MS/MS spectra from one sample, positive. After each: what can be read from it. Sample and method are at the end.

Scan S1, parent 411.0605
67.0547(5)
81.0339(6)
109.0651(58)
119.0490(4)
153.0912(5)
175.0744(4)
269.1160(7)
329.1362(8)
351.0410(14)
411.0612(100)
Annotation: Precursor loses C2H4O2 to 351.0410. By mass alone: 81.0339 C5H5O+, 67.0547 C5H7+. No formula scored well. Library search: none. Eluted at 265 s.

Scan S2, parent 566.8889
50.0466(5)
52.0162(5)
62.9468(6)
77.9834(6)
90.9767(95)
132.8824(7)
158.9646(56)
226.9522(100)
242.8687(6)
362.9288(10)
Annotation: Reads as inorganic or metal-containing ion. Estimated probability 0.80. Eluted at 667 s.

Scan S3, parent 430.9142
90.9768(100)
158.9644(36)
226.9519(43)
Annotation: Likely salt cluster ion: C6H6O12Na7+. Estimated probability 0.84. Eluted at 667 s.

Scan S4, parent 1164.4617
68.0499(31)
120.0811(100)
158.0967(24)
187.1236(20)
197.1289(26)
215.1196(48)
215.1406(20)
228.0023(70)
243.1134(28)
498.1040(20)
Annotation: By mass alone: 158.0967 C11H12N+, 120.0811 C8H10N+, 68.0499 C4H6N+. No formula scored well. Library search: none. Eluted at 419 s.

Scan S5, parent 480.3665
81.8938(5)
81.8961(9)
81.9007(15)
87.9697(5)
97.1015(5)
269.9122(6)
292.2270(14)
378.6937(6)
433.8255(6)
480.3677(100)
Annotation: The ion is C26H51NNaO5+. This ion alone may not settle the call. Eluted at 585 s.

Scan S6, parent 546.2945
57.0705(35) "C4H9+"
69.0705(9) "C5H9+"
71.0859(28) "C5H11+"
81.0705(10) "C6H9+"
85.1018(13) "C6H13+"
95.0858(24) "C7H11+"
109.1018(11) "C8H13+"
211.2066(16) "C14H27O+"
285.2432(100) "C17H33O3+"
303.2535(18) "C17H35O4+"
Annotation: A weak lead: SQMG 14:0, C23H44O11S, [M+NH4]+. Estimated probability 0.51. Eluted at 537 s.

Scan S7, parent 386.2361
67.0547(15) "C5H7+"
81.0702(22) "C6H9+"
93.0702(10) "C7H9+"
95.0857(16) "C7H11+"
107.0858(9) "C8H11+"
109.1015(10) "C8H13+"
121.1014(10) "C9H13+"
126.0222(100) "C2H8NO3S+"
261.2219(28) "C18H29O+"
386.2369(21) "C20H36NO4S+ (precursor)"
Annotation: A weak lead: FA 18:3 amide of taurine, C20H35NO4S, [M+H]+. Estimated probability 0.80. Eluted at 553 s.

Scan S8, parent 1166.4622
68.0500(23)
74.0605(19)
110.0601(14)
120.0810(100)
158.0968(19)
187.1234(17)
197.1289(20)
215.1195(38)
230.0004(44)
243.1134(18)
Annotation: By mass alone: 158.0968 C11H12N+, 120.0810 C8H10N+, 74.0605 C3H8NO+, 68.0500 C4H6N+. No formula scored well. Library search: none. Eluted at 419 s.

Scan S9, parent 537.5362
53.9813(6)
82.9296(6)
160.8510(8)
168.0152(6)
274.3393(6)
281.2955(28) "C18H37N2+"
282.2797(100) "C18H36NO+"
299.3074(22) "C18H39N2O+"
Annotation: Likely N-[2-(hexadecanoylamino)ethyl]hexadecanamide, CCCCCCCCCCCCCCCC(=O)NCCNC(=O)CCCCCCCCCCCCCCC or a close isomer (C34H68N2O2, [M+H]+). Class: Fatty Acyls. Estimated probability 0.72. Eluted at 615 s.
Candidates for C34H68N2O2 [M+H]+, with the chance of each: N-[2-(hexadecanoylamino)ethyl]hexadecanamide, CCCCCCCCCCCCCCCC(=O)NCCNC(=O)CCCCCCCCCCCCCCC 0.72; 2-hexyl-N-[2-(2-hexyldecanoylamino)ethyl]decanamide, CCCCCCCCC(CCCCCC)C(=O)NCCNC(=O)C(CCCCCC)CCCCCCCC 0.04; not listed 0.24

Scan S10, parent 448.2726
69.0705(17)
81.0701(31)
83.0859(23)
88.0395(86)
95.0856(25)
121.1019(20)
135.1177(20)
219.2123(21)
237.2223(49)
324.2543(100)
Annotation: Tentative formulas, best first: C22H42NO6S+ 0.59; C25H38NO6+ 0.09. If right, neutral C22H41NO6S, [M+H]+. If C22H42NO6S+: assigned ions: 324.2543 C19H34NO3+, 237.2223 C16H29O+, 219.2123 C16H27+, 135.1177 C10H15+, 121.1019 C9H13+, 95.0856 C7H11+, 88.0395 C3H6NO2+, 83.0859 C6H11+, 81.0701 C6H9+, 69.0705 C5H9+. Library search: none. Eluted at 550 s.

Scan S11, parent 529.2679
57.0705(43) "C4H9+"
67.0550(9) "C5H7+"
69.0706(9) "C5H9+"
71.0863(30) "C5H11+"
81.0704(15) "C6H9+"
85.1019(13) "C6H13+"
95.0863(25) "C7H11+"
109.1019(11) "C8H13+"
211.2071(26) "C14H27O+"
285.2431(100) "C17H33O3+"
Annotation: A weak lead: SQMG 14:0, C23H44O11S, [M+H]+. Estimated probability 0.57. Eluted at 539 s.

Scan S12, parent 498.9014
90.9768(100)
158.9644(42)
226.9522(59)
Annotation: Likely salt cluster ion: C7H3O10F6Na6+. Estimated probability 0.96. Eluted at 667 s.

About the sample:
Species: Cyanobacteria
Mass spectrometer: Q Exactive
Preparation in this study: Crude extract and SPE fractions of cyanobacterium; C18 Kinetex 100 x 2.1 mm 1.6 um column; Q Exactive positive mode data-dependent MS2 with varying top-N; 5 uL injection.
Study design: Extracts and fractions of a cyanobacterium (strain 2286) were analysed by LC-MS/MS on a Q Exactive to benchmark data-dependent acquisition settings. Runs include crude extract, SPE fractions, and solvent blanks.
This injection: method: Q Exactive positive, data-dependent top 4
Dataset: Cyanobacteria 2286 metabolomics on Q Exactive
Tags: Cyanobacteria
Repository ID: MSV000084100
